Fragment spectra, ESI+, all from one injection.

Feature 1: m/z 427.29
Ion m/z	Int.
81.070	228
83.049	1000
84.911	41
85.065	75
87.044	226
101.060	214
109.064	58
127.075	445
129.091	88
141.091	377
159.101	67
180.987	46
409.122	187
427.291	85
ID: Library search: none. No confident formula. Small ions: 141.091 C8H13O2+, 129.091 C7H13O2+, 127.075 C7H11O2+, 101.060 C5H9O2+, 87.044 C4H7O2+, 85.065 C5H9O+, 83.049 C5H7O+, 81.070 C6H9+. It comes off at 1.3 min.

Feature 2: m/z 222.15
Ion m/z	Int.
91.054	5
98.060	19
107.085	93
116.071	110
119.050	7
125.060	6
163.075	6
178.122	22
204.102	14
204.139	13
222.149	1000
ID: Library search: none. No confident formula. Small ions: 125.060 C7H9O2+, 116.071 C5H10NO2+, 107.085 C8H11+, 98.060 C5H8NO+. It comes off at 0.9 min.

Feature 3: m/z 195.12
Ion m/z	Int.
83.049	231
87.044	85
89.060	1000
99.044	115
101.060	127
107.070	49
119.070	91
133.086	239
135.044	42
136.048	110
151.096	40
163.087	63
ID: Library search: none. No confident formula. Small ions: 119.070 C5H11O3+. It comes off at 1.0 min.

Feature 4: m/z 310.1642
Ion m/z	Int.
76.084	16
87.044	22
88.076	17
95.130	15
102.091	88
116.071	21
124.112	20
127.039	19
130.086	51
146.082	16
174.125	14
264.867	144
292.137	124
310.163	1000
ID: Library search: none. No confident formula. Small ions: 130.086 C6H12NO2+, 127.039 C6H7O3+, 124.112 C8H14N+, 116.071 C5H10NO2+, 102.091 C5H12NO+, 88.076 C4H10NO+, 87.044 C4H7O2+. It comes off at 0.8 min.

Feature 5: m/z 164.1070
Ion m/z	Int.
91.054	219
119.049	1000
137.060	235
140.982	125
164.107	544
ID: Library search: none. No confident formula. Small ions: 91.054 C7H7+. It comes off at 1.2 min.

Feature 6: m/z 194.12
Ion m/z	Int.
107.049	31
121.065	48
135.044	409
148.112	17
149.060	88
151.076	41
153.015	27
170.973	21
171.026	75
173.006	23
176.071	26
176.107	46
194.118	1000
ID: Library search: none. No confident formula. It comes off at 1.0 min.

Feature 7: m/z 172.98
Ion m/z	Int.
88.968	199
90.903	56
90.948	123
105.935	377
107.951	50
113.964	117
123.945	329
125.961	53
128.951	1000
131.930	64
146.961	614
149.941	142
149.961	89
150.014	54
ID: Reads as inorganic or metal-containing ion. (p = 0.80). It comes off at 0.8 min.

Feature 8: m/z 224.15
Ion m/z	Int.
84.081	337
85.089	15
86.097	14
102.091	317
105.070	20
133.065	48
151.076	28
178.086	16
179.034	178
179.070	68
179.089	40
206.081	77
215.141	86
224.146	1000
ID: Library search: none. No confident formula. Small ions: 102.091 C5H12NO+. It comes off at 1.0 min.

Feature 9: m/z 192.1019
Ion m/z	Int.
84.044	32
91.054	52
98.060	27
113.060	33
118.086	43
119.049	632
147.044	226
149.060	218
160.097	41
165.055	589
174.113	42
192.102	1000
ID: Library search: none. No confident formula. Small ions: 113.060 C6H9O2+, 91.054 C7H7+, 84.044 C4H6NO+. It comes off at 0.9 min.

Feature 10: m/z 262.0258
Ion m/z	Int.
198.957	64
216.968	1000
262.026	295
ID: Reads as inorganic or metal-containing ion. (p = 0.80). It comes off at 1.0 min.

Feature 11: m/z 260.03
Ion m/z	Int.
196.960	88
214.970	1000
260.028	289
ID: Reads as inorganic or metal-containing ion. (p = 0.80). It comes off at 1.0 min.

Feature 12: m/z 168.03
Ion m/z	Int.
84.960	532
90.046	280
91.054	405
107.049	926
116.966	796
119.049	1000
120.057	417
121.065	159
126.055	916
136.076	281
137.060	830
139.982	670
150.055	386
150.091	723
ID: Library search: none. No confident formula. It comes off at 1.1 min.

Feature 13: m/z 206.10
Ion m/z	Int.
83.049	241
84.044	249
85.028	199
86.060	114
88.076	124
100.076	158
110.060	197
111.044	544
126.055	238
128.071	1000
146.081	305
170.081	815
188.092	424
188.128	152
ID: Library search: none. No confident formula. It comes off at 0.9 min.

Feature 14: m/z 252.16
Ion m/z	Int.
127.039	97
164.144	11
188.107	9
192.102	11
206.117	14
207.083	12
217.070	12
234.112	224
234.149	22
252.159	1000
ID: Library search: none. No confident formula. Small ions: 164.144 C11H18N+, 127.039 C6H7O3+. It comes off at 1.0 min.

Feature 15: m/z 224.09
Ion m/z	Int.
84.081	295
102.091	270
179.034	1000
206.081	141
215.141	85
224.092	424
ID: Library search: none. No confident formula. Small ions: 102.091 C5H12NO+, 84.081 C5H10N+. It comes off at 0.7 min.

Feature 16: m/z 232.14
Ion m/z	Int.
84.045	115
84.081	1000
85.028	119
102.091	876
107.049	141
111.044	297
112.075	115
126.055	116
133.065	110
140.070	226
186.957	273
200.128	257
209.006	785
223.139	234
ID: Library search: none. No confident formula. Small ions: 102.091 C5H12NO+. It comes off at 1.0 min.

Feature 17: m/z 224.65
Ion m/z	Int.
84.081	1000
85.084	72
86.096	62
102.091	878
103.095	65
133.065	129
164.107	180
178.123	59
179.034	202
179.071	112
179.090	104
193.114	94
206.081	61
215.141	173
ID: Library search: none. No confident formula. It comes off at 1.0 min.

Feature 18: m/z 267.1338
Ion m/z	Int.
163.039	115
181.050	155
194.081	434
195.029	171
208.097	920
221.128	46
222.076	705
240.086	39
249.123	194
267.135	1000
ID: Likely calcium adduct ion: CaC7H23N4O4+. (p = 0.64). It comes off at 0.7 min.

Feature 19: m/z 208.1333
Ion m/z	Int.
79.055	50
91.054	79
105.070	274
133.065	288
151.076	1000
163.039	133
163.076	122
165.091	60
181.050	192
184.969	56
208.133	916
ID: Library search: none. No confident formula. Small ions: 151.076 C9H11O2+, 105.070 C8H9+, 91.054 C7H7+. It comes off at 1.0 min.

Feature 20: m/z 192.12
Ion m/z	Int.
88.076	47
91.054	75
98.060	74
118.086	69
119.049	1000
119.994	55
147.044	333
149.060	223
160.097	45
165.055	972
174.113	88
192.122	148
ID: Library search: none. No confident formula. Small ions: 118.086 C5H12NO2+. It comes off at 0.7 min.

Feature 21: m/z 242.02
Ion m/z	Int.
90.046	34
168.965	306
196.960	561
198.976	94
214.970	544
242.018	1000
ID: Reads as inorganic or metal-containing ion. (p = 0.80). It comes off at 1.0 min.

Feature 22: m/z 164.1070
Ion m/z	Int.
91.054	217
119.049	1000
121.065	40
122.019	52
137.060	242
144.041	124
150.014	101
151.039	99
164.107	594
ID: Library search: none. No confident formula. Small ions: 91.054 C7H7+. It comes off at 0.8 min.

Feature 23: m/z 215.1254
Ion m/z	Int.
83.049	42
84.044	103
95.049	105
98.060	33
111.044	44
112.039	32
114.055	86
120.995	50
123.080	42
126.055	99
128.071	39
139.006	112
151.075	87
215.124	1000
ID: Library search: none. No confident formula. It comes off at 0.9 min.

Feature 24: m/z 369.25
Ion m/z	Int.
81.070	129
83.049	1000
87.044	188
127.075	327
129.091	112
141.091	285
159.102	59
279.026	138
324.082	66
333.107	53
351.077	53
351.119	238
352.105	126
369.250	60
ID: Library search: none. No confident formula. Small ions: 159.102 C8H15O3+, 141.091 C8H13O2+, 129.091 C7H13O2+, 127.075 C7H11O2+, 87.044 C4H7O2+, 83.049 C5H7O+, 81.070 C6H9+. It comes off at 1.0 min.

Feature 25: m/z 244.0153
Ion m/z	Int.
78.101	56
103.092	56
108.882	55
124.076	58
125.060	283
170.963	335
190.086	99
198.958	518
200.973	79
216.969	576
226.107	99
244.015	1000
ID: Reads as inorganic or metal-containing ion. (p = 0.80). It comes off at 1.4 min.

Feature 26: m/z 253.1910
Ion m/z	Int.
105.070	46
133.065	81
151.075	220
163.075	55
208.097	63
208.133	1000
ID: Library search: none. No confident formula. It comes off at 1.0 min.

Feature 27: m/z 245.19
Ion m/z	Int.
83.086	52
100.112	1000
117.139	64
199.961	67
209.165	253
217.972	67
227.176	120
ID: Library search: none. No confident formula. Small ions: 83.086 C6H11+. It comes off at 0.9 min.

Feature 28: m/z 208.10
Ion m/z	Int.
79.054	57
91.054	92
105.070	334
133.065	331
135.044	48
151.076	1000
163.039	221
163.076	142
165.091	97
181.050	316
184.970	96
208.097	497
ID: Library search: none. No confident formula. It comes off at 1.1 min.

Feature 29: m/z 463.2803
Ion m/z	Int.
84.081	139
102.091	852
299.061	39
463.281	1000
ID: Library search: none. No confident formula. Small ions: 102.091 C5H12NO+, 84.081 C5H10N+. It comes off at 1.2 min.

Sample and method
Source given for the study: environmental samples
Acquired on: Q Exactive
Study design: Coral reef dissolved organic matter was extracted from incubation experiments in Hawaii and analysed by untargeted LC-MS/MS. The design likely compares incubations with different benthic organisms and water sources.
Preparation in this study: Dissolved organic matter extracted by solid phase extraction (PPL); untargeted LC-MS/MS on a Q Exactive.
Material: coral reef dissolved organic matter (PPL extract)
Setting: coral reef incubation experiment
Extract: solid phase extraction PPL
Dataset: Coral reef DOM - REACTOME Hawaii 2017
